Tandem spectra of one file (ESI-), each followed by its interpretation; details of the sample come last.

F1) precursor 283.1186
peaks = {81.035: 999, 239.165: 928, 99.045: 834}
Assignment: Best ion formula, uncertain: C14H19O6-. Confidence 0.66. The spectrum may be mixed. RT = 984 s Collision energy 30.
Peak formulas, by exact mass: 81.035 = C5H5O- | 99.045 = C5H7O2-

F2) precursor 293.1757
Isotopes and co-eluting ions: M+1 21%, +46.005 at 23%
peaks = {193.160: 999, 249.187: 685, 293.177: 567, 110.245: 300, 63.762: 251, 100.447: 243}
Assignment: C17H25O4-; most likely C17H26O4 as [M-H]-. No structure assigned. This scan alone may not settle the call. Confidence 0.83. RT = 984 s Collision energy 30.
Chance of each structure for C17H26O4 [M-H]-: CC(C(=O)O)C(=O)OC1(C(C)C)C2CC3CC(C2)CC1C3: 7% | CC(C(=O)O)C(=O)OC1(C(C)C)CC2CC1C1CCCC21: 3% | CC(C(=O)O)C(=O)OC(C)(C)C1CC2CC1C1CCCC21: 3% | not listed: 87%
Peak formulas, by exact mass: 193.160 = C13H21O- | 249.187 = C16H25O2- loss of CO2 | 293.177 = precursor

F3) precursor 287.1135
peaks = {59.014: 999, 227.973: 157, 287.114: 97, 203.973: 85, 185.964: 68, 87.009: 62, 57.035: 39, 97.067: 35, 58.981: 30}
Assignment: Best ion formula, uncertain: C13H19O7-. Confidence 0.56. The spectrum may be mixed. RT = 984 s Collision energy 30.
Peak formulas, by exact mass: 59.014 = C2H3O2- | 87.009 = C3H3O3- | 287.114 = precursor

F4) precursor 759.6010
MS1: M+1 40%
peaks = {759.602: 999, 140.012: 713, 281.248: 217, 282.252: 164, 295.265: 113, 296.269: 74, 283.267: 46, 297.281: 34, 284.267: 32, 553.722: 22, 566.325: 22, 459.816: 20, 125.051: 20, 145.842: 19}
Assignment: Tentatively the lipid PE-Cer 40:1;O3 (C42H85N2O7P, [M-H]-). Confidence 0.69. RT = 984 s Collision energy 30.
Peak formulas, by exact mass: 140.012 = C2H7NO4P- | 281.248 = C18H33O2- | 295.265 = C19H35O2- | 297.281 = C19H37O2- | 759.602 = precursor

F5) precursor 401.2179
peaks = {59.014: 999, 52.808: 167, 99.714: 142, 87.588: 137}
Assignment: Ion formula C20H33O8-; adduct and structure open. This scan alone may not settle the call. Confidence 0.98. The spectrum may be mixed. RT = 984 s Collision energy 30.
Peak formulas, by exact mass: 59.014 = C2H3O2-

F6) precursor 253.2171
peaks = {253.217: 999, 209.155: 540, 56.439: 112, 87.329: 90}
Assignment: C16H29O2-; most likely C16H30O2 as [M-H]-. No structure assigned. This scan alone may not settle the call. Confidence 0.75. The spectrum may be mixed. RT = 984 s Collision energy 30.
Peak formulas, by exact mass: 209.155 = C13H21O2- loss of C3H8 | 253.217 = precursor

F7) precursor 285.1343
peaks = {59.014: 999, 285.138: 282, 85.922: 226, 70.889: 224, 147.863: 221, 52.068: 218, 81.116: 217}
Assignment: Ion formula C14H21O6-; adduct and structure open. This scan alone may not settle the call. The spectrum may be mixed. RT = 984 s Collision energy 30.

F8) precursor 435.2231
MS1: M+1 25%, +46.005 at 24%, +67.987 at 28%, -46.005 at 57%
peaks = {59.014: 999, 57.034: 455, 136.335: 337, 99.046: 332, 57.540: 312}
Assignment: Best ion formula, uncertain: C20H35O10-. This scan alone may not settle the call. Confidence 0.89. RT = 984 s Collision energy 30.
Peak formulas, by exact mass: 57.034 = C3H5O- | 59.014 = C2H3O2- | 99.046 = C5H7O2-

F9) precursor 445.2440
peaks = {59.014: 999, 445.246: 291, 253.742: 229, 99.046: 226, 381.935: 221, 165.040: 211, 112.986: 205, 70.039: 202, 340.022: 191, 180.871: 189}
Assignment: Best ion formula, uncertain: C22H37O9-. This scan alone may not settle the call. Confidence 0.83. The spectrum may be mixed. RT = 984 s Collision energy 30.
Peak formulas, by exact mass: 59.014 = C2H3O2- | 99.046 = C5H7O2- | 165.040 = C5H9O6- | 445.246 = precursor

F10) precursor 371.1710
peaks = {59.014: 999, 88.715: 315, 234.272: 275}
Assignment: Ion formula C18H27O8-; adduct and structure open. This scan alone may not settle the call. Confidence 0.97. The spectrum may be mixed. RT = 984 s Collision energy 30.
Peak formulas, by exact mass: 59.014 = C2H3O2-

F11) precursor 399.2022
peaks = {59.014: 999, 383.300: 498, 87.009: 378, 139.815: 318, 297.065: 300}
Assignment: Best ion formula, uncertain: C20H31O8-. Confidence 0.64. The spectrum may be mixed. RT = 985 s Collision energy 30.
Peak formulas, by exact mass: 59.014 = C2H3O2- | 87.009 = C3H3O3-

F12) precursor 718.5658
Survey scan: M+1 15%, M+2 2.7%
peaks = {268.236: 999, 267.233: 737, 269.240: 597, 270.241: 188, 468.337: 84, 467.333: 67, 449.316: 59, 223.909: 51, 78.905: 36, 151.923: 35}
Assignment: Best ion formula, uncertain: C40H79NO7P-. What was isolated is the M+2 isotope of that ion. Confidence 0.86. RT = 985 s Collision energy 30.

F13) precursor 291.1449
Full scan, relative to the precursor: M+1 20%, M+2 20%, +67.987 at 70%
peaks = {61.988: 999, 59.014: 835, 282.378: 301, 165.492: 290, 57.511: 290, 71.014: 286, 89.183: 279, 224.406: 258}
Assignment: Best ion formula, uncertain: C13H23O7-. Another ion of the same compound would help confirm this. Much of the strong signal is not assigned to this ion. RT = 985 s Collision energy 30.

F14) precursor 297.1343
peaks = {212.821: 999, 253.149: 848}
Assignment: Best ion formula, uncertain: C15H21O6-. This scan alone may not settle the call. The spectrum may be mixed. RT = 985 s Collision energy 30.

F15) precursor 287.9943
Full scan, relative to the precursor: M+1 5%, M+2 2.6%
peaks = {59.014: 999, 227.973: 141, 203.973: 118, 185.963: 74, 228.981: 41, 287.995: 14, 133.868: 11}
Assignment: Neutral losses: C2H4O2 to 227.973. Formula candidates: C6H11NO8PS- 0.44. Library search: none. RT = 985 s Collision energy 30.

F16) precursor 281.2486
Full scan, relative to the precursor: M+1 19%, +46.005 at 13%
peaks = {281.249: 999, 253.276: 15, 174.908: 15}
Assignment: Best ion formula, uncertain: C18H33O2-. This scan alone may not settle the call. RT = 985 s Collision energy 30.

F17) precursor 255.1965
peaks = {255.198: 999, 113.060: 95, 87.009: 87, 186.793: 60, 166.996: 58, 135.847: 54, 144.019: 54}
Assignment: Best ion formula, uncertain: C15H27O3-. The spectrum may be mixed. RT = 985 s Collision energy 30.

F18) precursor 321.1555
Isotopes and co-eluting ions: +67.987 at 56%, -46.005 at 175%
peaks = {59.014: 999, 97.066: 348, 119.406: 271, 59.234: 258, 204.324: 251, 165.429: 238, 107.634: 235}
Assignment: Best ion formula, uncertain: C14H25O8-. This scan alone may not settle the call. Confidence 0.86. RT = 986 s Collision energy 30.
Peak formulas, by exact mass: 59.014 = C2H3O2- | 97.066 = C6H9O-

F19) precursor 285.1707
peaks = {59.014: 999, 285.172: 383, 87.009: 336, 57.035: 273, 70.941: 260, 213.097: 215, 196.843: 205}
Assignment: Best ion formula, uncertain: C15H25O5-. Confidence 0.58. The spectrum may be mixed. RT = 986 s Collision energy 30.
Peak formulas, by exact mass: 57.035 = C3H5O- | 59.014 = C2H3O2- | 87.009 = C3H3O3- | 285.172 = precursor

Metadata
Organism or sample type: Caenorhabditis elegans
Acquired on: Thermo Orbitrap ID-X Tribrid
Preparation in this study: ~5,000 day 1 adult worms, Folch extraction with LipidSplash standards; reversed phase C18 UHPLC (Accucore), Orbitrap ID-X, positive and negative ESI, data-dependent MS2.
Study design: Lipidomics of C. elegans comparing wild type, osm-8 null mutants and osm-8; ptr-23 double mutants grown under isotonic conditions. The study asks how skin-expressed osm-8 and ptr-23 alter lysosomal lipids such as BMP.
Run details: material: whole worms (day 1 adults); time: day 1 adult; genotype: osm-8(dr170) ptr-23(dr180) double mutant; method: negative mode lipidomics, C18; medium: NGM plates with OP50, 51 mM NaCl
Study: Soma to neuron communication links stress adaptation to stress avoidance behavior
